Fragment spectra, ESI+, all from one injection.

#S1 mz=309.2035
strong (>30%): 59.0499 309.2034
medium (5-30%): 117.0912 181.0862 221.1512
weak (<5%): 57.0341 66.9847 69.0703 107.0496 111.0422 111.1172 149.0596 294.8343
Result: [M+Na]+ of C16H30O4; best candidate, uncertain: 2,2,4-Trimethyl-1,3-pentadienol diisobutyrate, CC(C)C(=O)OCC(C)(C)C(OC(=O)C(C)C)C(C)C. tR 14.2 min.
Peaks:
57.0341 C3H5O+
59.0499 C3H7O+
69.0703 C5H9+
107.0496 C7H7O+
111.0422 C4H8NaO2+
111.1172 C8H15+
117.0912 C6H13O2+
221.1512 C12H22NaO2+ (C4H8O2 lost)
309.2034 C16H30NaO4+ (precursor)
Possible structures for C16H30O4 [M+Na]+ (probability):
2,2,4-Trimethyl-1,3-pentadienol diisobutyrate, CC(C)C(=O)OCC(C)(C)C(OC(=O)C(C)C)C(C)C: 0.51
something else: 0.49

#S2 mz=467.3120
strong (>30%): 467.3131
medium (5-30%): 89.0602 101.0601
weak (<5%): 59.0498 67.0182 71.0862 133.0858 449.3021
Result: Tentative formulas, best first: C25H43N2O6+, score 0.71. The first would be C25H42N2O6 as [M+H]+. Under C25H43N2O6+: peaks explained: 449.3021 C25H41N2O5+, 101.0601 C5H9O2+, 71.0862 C5H11+, 67.0182 C4H3O+, 59.0498 C3H7O+. Losses from the precursor: H2O to 449.3021. tR 14.2 min.

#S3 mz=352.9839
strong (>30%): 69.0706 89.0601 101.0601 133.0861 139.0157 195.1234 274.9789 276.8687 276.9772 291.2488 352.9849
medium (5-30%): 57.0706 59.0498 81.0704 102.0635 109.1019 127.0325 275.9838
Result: Low-mass fragments fit 133.0861 C6H13O3+, 109.1019 C8H13+, 101.0601 C5H9O2+, 89.0601 C4H9O2+, 81.0704 C6H9+, 69.0706 C5H9+, 59.0498 C3H7O+, 57.0706 C4H9+. Possible markers: 133.0861 (polyethylene glycol unit), 89.0601 (polyethylene glycol unit). tR 14.2 min.

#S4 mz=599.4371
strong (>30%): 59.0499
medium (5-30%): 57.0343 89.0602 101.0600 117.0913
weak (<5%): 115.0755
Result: [M+H]+ of C30H62O11; a weak lead is CC(O)COC(C)COC(C)COC(C)COC(C)COCC(C)OCC(C)OCC(C)OCC(C)OCC(C)O or something close to it. tR 14.2 min.
Peaks:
57.0343 C3H5O+
59.0499 C3H7O+
89.0602 C4H9O2+
101.0600 C5H9O2+
115.0755 C6H11O2+
117.0913 C6H13O2+
Possible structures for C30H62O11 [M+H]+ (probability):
PPG (10), CC(O)COC(C)COC(C)COC(C)COC(C)COC(C)COC(C)COC(C)COC(C)COC(C)CO: 0.30
CC(O)COC(C)COC(C)COC(C)COC(C)COCC(C)OCC(C)OCC(C)OCC(C)OCC(C)O: 0.13
something else: 0.57

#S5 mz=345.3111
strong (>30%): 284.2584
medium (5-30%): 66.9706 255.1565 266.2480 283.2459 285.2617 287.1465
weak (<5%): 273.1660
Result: Tentative formulas, best first: C19H41N2O3+, score 0.38. tR 14.1 min.

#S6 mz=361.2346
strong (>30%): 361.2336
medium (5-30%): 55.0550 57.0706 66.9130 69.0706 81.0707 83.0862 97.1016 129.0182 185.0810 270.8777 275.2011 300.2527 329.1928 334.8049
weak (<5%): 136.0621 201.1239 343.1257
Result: Low-mass fragments fit 136.0621 C5H6N5+, 97.1016 C7H13+, 83.0862 C6H11+, 81.0707 C6H9+, 69.0706 C5H9+, 57.0706 C4H9+, 55.0550 C4H7+. Possible markers: 136.0621 (protonated adenine). tR 14.1 min.

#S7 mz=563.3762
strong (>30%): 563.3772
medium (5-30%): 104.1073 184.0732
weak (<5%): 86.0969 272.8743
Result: Low-mass fragments fit 104.1073 C5H14NO+, 86.0969 C5H12N+. Possible markers: 104.1073 (choline). tR 14.1 min.

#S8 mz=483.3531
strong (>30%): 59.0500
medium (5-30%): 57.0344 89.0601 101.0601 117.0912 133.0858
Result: [M+H]+ of C24H50O9; best candidate, uncertain: PPG (8), CC(O)COC(C)COC(C)COC(C)COC(C)COC(C)COC(C)COC(C)CO. tR 14.1 min.
Peaks:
57.0344 C3H5O+
59.0500 C3H7O+
89.0601 C4H9O2+
101.0601 C5H9O2+
117.0912 C6H13O2+
133.0858 C6H13O3+
Possible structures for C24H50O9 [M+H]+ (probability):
PPG (8), CC(O)COC(C)COC(C)COC(C)COC(C)COC(C)COC(C)COC(C)CO: 0.58
something else: 0.42

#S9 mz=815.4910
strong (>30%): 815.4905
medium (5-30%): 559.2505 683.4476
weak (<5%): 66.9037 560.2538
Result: Likely formula C44H72O12 ([M+Na]+, ion C44H72NaO12+). tR 14.2 min.

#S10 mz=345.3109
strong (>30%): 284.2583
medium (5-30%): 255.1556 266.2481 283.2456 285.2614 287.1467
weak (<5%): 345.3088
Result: Tentative formulas, best first: C19H41N2O3+, score 0.42. tR 14.0 min.

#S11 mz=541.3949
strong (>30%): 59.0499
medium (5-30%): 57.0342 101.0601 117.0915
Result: Likely PPG (9), CC(O)COC(C)COC(C)COC(C)COC(C)COC(C)COC(C)COC(C)COC(C)CO (C27H56O10, [M+H]+). Likely class: Organooxygen compounds. tR 14.2 min.
Peaks:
57.0342 C3H5O+
59.0499 C3H7O+
101.0601 C5H9O2+
117.0915 C6H13O2+
Possible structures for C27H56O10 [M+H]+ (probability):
PPG (9), CC(O)COC(C)COC(C)COC(C)COC(C)COC(C)COC(C)COC(C)COC(C)CO: 0.71
something else: 0.29

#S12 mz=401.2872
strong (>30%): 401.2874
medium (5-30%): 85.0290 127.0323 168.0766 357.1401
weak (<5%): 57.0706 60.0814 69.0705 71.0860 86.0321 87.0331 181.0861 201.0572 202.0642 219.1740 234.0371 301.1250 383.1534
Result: Low-mass fragments fit 85.0290 C4H5O2+, 71.0860 C5H11+, 69.0705 C5H9+, 60.0814 C3H10N+, 57.0706 C4H9+. Possible markers: 85.0290 (the acylcarnitine marker). tR 14.1 min.

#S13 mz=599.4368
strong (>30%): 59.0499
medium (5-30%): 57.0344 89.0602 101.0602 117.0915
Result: [M+H]+ of C30H62O11; a weak lead is CC(O)COC(C)COC(C)COC(C)COC(C)COCC(C)OCC(C)OCC(C)OCC(C)OCC(C)O or something close to it. tR 14.1 min.
Peaks:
57.0344 C3H5O+
59.0499 C3H7O+
89.0602 C4H9O2+
101.0602 C5H9O2+
117.0915 C6H13O2+
Possible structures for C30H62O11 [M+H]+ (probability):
PPG (10), CC(O)COC(C)COC(C)COC(C)COC(C)COC(C)COC(C)COC(C)COC(C)COC(C)CO: 0.30
CC(O)COC(C)COC(C)COC(C)COC(C)COCC(C)OCC(C)OCC(C)OCC(C)OCC(C)O: 0.13
something else: 0.57

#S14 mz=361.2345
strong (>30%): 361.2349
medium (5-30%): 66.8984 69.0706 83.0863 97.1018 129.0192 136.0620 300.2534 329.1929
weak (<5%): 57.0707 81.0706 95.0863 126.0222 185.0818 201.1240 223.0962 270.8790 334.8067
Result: Low-mass fragments fit 136.0620 C5H6N5+, 129.0192 C5H5O4+, 97.1018 C7H13+, 95.0863 C7H11+, 83.0863 C6H11+, 81.0706 C6H9+, 69.0706 C5H9+. Possible markers: 136.0620 (protonated adenine). tR 14.0 min.

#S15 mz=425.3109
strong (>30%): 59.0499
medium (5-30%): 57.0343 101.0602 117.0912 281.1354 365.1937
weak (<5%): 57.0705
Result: Likely PPG (7), CC(O)COC(C)COC(C)COC(C)COC(C)COC(C)COC(C)CO (C21H44O8, [M+H]+). tR 14.2 min.
Peaks:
57.0343 C3H5O+
57.0705 C4H9+
59.0499 C3H7O+
101.0602 C5H9O2+
117.0912 C6H13O2+
Possible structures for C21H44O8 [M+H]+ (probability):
PPG (7), CC(O)COC(C)COC(C)COC(C)COC(C)COC(C)COC(C)CO: 0.70
something else: 0.30

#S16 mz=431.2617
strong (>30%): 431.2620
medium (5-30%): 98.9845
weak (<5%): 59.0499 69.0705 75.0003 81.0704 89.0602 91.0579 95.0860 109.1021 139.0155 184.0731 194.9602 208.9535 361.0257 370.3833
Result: Ion formula probably C20H40NaO8+. Another ion of the same compound would help confirm this. tR 14.1 min.
Peaks:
59.0499 C3H7O+
69.0705 C5H9+
81.0704 C6H9+
89.0602 C4H9O2+
95.0860 C7H11+
109.1021 C8H13+
431.2620 C20H40NaO8+ (precursor)

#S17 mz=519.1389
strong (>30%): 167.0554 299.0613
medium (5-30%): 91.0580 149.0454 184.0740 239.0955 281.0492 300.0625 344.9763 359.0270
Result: Likely siloxane background ion. tR 14.1 min.

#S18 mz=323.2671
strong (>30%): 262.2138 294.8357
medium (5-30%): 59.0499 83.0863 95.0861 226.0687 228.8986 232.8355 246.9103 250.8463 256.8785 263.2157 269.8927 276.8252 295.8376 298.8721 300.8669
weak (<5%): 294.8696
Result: Low-mass fragments fit 95.0861 C7H11+, 83.0863 C6H11+, 59.0499 C3H7O+. tR 14.3 min.

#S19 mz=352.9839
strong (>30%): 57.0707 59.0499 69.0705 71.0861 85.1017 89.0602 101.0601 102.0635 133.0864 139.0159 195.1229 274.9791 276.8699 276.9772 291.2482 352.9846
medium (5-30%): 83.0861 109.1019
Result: Low-mass fragments fit 133.0864 C6H13O3+, 109.1019 C8H13+, 101.0601 C5H9O2+, 89.0602 C4H9O2+, 85.1017 C6H13+, 83.0861 C6H11+, 71.0861 C5H11+, 69.0705 C5H9+, 59.0499 C3H7O+. Possible markers: 133.0864 (polyethylene glycol unit), 89.0602 (polyethylene glycol unit). tR 14.3 min.

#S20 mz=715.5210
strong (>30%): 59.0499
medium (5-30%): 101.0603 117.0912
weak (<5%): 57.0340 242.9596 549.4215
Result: Likely PPG (12), CC(O)COC(C)COC(C)COC(C)COC(C)COC(C)COC(C)COC(C)COC(C)COC(C)COC(C)COC(C)CO (C36H74O13, [M+H]+). tR 14.0 min.
Peaks:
57.0340 C3H5O+
59.0499 C3H7O+
101.0603 C5H9O2+
117.0912 C6H13O2+
Possible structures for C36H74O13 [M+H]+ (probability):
PPG (12), CC(O)COC(C)COC(C)COC(C)COC(C)COC(C)COC(C)COC(C)COC(C)COC(C)COC(C)COC(C)CO: 0.89
something else: 0.11

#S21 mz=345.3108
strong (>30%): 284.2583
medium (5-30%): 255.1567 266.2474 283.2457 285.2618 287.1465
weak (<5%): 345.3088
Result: Tentative formulas, best first: C19H41N2O3+, score 0.39. tR 14.2 min.

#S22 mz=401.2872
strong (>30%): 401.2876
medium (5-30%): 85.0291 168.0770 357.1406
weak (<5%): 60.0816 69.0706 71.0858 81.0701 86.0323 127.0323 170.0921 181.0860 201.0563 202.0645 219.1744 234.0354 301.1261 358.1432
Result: Ion formula probably C18H37N6O4+. This spectrum alone may not be enough to confirm it. tR 14.2 min.

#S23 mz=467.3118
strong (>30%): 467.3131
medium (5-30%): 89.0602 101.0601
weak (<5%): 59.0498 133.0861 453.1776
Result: Tentative formulas, best first: C23H48O7P+, score 0.19. Low-mass fragments fit 133.0861 C6H13O3+, 101.0601 C5H9O2+, 89.0602 C4H9O2+, 59.0498 C3H7O+. Possible markers: 89.0602 (polyethylene glycol unit). tR 14.1 min.

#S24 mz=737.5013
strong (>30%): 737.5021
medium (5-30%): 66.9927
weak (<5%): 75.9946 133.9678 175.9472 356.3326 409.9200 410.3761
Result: Ion formula C36H74NaO13+; adduct and structure open. Another ion of the same compound would help confirm this. tR 14.1 min.

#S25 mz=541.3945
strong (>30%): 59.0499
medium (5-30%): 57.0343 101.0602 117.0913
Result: Likely PPG (9), CC(O)COC(C)COC(C)COC(C)COC(C)COC(C)COC(C)COC(C)COC(C)CO (C27H56O10, [M+H]+). Likely class: Organooxygen compounds. tR 14.3 min.
Peaks:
57.0343 C3H5O+
59.0499 C3H7O+
101.0602 C5H9O2+
117.0913 C6H13O2+
Possible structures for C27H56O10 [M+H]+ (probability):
PPG (9), CC(O)COC(C)COC(C)COC(C)COC(C)COC(C)COC(C)COC(C)COC(C)CO: 0.71
something else: 0.29

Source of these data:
Species: Bathymodiolus azoricus
MS platform: Q Exactive
Preparation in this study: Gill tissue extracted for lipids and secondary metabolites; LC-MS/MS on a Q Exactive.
Study design: Gill tissue from different Bathymodiolus mussel species was extracted to profile lipids and secondary metabolites by LC-MS/MS. The design compares species, with several individuals per species.
Material: gill tissue
Data set: Bathymodiolus comp
